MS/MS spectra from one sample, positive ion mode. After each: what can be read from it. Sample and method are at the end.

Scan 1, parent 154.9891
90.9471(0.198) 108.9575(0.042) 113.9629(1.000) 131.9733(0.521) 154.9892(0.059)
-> Likely inorganic or metal-containing ion. Retention 1.2 min.

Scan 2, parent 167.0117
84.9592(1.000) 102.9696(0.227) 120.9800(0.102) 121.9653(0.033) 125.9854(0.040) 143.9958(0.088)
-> Likely inorganic or metal-containing ion. Retention 1.2 min.

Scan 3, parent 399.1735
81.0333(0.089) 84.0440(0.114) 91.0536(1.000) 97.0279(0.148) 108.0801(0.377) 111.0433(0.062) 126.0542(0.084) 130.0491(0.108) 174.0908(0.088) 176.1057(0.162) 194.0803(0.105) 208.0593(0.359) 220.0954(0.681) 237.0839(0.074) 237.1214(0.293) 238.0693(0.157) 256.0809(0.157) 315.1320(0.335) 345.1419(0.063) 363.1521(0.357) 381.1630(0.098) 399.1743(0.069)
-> Likely metal adduct ion. Retention 1.2 min.

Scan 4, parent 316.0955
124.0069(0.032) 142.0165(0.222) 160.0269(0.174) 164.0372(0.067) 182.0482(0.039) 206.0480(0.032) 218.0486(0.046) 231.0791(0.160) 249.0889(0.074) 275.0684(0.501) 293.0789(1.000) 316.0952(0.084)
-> Probably not a sample metabolite as such: calcium adduct ion, CaC16H20O4+. Retention 1.2 min.

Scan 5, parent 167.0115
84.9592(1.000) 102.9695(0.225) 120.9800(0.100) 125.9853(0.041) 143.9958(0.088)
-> Likely inorganic or metal-containing ion. Retention 1.1 min.

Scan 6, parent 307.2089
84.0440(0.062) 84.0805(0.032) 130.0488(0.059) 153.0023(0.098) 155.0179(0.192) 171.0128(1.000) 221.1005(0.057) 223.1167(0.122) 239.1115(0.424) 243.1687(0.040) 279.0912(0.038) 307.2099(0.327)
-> Low-mass fragments fit 84.0440 C4H6NO+. No formula scored well. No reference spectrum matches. Retention 1.1 min.

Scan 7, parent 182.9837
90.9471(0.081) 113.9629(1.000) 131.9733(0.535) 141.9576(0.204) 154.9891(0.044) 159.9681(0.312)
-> Likely inorganic or metal-containing ion. Retention 1.0 min.

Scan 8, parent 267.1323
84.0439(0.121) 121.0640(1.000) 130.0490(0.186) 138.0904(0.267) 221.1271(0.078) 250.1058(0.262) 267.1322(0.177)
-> [M+H]+ of C13H18N2O4, probably gamma-glutamyltyramine, NC(CCC(=O)NCCc1ccc(O)cc1)C(=O)O. Likely class: Carboxylic acids and derivatives. Retention 1.0 min.
Peak formulas, by exact mass: 267.1322: precursor | 250.1058: C13H16NO4+ loss of NH3 | 221.1271: C12H17N2O2+ loss of CH2O2 | 138.0904: C8H12NO+ | 130.0490: C5H8NO3+ | 121.0640: C8H9O+ | 84.0439: C4H6NO+
Chance of each structure for C13H18N2O4 [M+H]+: gamma-glutamyltyramine, NC(CCC(=O)NCCc1ccc(O)cc1)C(=O)O: 0.72 | NC(=O)CCC(NCCc1ccc(O)cc1)C(=O)O: 0.03 | none of these: 0.25

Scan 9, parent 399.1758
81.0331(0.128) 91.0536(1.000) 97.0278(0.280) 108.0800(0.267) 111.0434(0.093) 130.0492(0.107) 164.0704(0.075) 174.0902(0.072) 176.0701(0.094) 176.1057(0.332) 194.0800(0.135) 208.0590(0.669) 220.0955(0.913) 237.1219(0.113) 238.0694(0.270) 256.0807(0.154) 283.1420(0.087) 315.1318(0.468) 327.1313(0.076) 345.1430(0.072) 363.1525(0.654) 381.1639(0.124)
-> Likely metal adduct ion. Retention 1.1 min.

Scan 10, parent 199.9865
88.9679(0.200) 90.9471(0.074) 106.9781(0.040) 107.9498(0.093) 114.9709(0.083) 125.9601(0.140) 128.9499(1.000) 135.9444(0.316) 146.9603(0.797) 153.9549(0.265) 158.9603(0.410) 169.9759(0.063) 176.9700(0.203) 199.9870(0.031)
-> Likely inorganic or metal-containing ion. Retention 1.0 min.

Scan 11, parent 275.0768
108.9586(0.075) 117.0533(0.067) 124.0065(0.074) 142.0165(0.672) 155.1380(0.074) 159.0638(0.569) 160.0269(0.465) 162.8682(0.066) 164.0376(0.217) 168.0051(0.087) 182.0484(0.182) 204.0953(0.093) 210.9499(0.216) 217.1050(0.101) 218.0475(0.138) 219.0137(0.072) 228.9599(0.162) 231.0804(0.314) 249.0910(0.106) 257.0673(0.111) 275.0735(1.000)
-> Losses from the precursor: H2O to 257.0673, C4H8 to 219.0137. Formula candidates: C10H16N2O5P+ 0.64. The first would be C10H15N2O5P as [M+H]+. If C10H16N2O5P+: fragment formulas: 257.0673 C10H14N2O4P+, 168.0051 C3H7NO5P+. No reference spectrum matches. Retention 1.1 min.

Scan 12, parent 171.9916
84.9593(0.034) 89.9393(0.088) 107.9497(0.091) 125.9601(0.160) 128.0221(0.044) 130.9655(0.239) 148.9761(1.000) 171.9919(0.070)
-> Likely inorganic or metal-containing ion. Retention 1.2 min.

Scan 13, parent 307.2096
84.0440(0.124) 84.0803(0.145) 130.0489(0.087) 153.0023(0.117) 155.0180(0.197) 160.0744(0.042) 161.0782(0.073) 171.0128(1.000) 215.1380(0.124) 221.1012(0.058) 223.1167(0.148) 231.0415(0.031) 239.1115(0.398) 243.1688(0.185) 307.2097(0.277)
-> Low-mass fragments fit 84.0803 C5H10N+, 84.0440 C4H6NO+. No formula scored well. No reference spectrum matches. Retention 1.0 min.

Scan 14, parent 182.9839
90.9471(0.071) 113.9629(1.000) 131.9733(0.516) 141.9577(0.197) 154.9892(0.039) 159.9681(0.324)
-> Likely inorganic or metal-containing ion. Retention 1.1 min.

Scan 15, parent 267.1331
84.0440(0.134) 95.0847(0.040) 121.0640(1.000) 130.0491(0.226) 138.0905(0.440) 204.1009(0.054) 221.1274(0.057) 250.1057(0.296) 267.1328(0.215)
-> [M+H]+ of C13H18N2O4, probably gamma-glutamyltyramine, NC(CCC(=O)NCCc1ccc(O)cc1)C(=O)O. Likely class: Carboxylic acids and derivatives. Retention 1.2 min.
Peak formulas, by exact mass: 267.1328: precursor | 250.1057: C13H16NO4+ loss of NH3 | 221.1274: C12H17N2O2+ loss of CH2O2 | 204.1009: C12H14NO2+ loss of CH5NO2 | 138.0905: C8H12NO+ | 130.0491: C5H8NO3+ | 121.0640: C8H9O+ | 84.0440: C4H6NO+
Chance of each structure for C13H18N2O4 [M+H]+: gamma-glutamyltyramine, NC(CCC(=O)NCCc1ccc(O)cc1)C(=O)O: 0.71 | NC(=O)CCC(NCCc1ccc(O)cc1)C(=O)O: 0.03 | none of these: 0.26

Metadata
Organism: Cucumis melo
MS platform: Q Exactive
Sample: material: seed radicle; treatment: fengycin
Title: Bacterized roots 3 (missing samples)
Tags: roots, non-targeted metabolomics, roote-microbe-interaction
